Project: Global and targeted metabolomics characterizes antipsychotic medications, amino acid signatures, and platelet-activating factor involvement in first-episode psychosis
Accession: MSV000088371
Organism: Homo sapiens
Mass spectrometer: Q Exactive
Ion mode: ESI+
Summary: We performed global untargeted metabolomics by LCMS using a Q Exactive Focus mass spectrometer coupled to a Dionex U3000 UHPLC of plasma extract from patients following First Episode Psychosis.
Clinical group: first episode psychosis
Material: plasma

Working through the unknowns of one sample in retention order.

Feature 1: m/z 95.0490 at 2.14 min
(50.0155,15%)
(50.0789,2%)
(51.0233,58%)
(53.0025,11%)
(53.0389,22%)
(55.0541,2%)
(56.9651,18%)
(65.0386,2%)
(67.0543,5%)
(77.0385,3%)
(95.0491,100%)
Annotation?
[M+H]+ of C6H6O, probably Phenol, Oc1ccccc1. Likely class: Phenols. Confidence 0.77.
Structure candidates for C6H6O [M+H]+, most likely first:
- Phenol, Oc1ccccc1: 77%
- none of these: 23%
Annotated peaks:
- m/z 50.0155 C4H2+•
- m/z 51.0233 C4H3+ (loss of C2H4O)
- m/z 53.0025 C3HO+ (loss of C3H6)
- m/z 53.0389 C4H5+ (loss of C2H2O)
- m/z 65.0386 C5H5+ (loss of CH2O)
- m/z 67.0543 C5H7+ (loss of CO)
- m/z 77.0385 C6H5+ phenyl
- m/z 95.0491 C6H7O+ precursor

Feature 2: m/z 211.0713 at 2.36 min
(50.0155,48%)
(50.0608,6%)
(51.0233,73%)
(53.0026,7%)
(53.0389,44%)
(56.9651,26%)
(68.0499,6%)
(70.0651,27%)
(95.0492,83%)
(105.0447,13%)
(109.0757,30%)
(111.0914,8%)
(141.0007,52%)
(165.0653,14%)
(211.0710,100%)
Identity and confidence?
Tentative composition C9H11N2O4+. Confidence 0.76.
Annotated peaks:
- m/z 50.0155 C4H2+•
- m/z 51.0233 C4H3+
- m/z 53.0026 C3HO+
- m/z 53.0389 C4H5+
- m/z 68.0499 C4H6N+
- m/z 70.0651 C4H8N+
- m/z 95.0492 C6H7O+
- m/z 105.0447 C6H5N2+
- m/z 109.0757 C6H9N2+
- m/z 111.0914 C6H11N2+ (loss of C3O4)
- m/z 165.0653 C8H9N2O2+ (loss of CH2O2)
- m/z 211.0710 C9H11N2O4+ precursor

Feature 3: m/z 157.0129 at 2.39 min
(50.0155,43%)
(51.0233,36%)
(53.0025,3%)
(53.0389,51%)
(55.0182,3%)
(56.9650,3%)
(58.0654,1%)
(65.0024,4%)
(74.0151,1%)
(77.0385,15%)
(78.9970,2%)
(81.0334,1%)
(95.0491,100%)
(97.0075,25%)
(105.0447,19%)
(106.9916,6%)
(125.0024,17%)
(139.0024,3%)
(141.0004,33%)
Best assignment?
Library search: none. No formula scored well. Low-mass fragments fit 53.0389 C4H5+, 51.0233 C4H3+.

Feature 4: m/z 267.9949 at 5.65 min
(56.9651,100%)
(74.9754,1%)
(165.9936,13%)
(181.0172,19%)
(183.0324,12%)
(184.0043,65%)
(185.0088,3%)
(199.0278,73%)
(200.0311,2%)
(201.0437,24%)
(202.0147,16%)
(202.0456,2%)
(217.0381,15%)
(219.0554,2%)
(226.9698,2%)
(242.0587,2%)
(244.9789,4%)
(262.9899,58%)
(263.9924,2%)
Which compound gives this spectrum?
Reads as calcium adduct ion (CaC9H10NO4S+). Confidence 0.78.

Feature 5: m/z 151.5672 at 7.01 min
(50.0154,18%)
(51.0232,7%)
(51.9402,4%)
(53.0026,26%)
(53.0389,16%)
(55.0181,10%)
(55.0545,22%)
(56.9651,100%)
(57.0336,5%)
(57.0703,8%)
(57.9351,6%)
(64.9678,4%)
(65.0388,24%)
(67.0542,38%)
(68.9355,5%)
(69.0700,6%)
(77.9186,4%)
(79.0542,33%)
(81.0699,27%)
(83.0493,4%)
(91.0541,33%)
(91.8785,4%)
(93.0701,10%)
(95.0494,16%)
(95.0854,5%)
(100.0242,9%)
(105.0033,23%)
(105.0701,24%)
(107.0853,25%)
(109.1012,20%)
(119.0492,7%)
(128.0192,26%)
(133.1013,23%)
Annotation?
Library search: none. No formula scored well.

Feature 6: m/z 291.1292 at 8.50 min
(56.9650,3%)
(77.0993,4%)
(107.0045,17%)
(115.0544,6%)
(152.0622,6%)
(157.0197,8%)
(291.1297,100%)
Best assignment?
Tentatively Ethyltriphenylphosphonium, CC[P+](c1ccccc1)(c1ccccc1)c1ccccc1 (C20H20P, [M]+). Likely class: Benzene and substituted derivatives. Confidence 0.62.
Structure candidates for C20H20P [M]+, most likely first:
- Ethyltriphenylphosphonium, CC[P+](c1ccccc1)(c1ccccc1)c1ccccc1: 62%
- none of these: 38%
Annotated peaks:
- m/z 107.0045 C6H4P+
- m/z 157.0197 C10H6P+
- m/z 291.1297 C20H20P+ precursor

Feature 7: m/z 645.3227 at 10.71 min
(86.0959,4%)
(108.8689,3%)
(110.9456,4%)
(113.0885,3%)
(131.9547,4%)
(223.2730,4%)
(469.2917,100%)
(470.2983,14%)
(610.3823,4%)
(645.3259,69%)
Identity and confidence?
Tentative composition C33H50NaO11+. Confidence 0.85.
Annotated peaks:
- m/z 469.2917 C27H42NaO5+
- m/z 470.2983 C27H43NaO5+•
- m/z 645.3259 C33H50NaO11+ precursor

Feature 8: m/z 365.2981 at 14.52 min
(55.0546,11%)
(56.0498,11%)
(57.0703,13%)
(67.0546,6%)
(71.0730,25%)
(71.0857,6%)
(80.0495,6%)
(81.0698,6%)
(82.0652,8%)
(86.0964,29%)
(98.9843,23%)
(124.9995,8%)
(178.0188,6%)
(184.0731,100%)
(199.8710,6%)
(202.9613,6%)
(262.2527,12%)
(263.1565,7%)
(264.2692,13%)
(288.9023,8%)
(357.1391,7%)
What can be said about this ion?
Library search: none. No formula scored well. Low-mass fragments fit 86.0964 C5H12N+, 82.0652 C5H8N+, 81.0698 C6H9+, 80.0495 C5H6N+, 71.0857 C5H11+, 67.0546 C5H7+, 57.0703 C4H9+, 56.0498 C3H6N+, 55.0546 C4H7+.
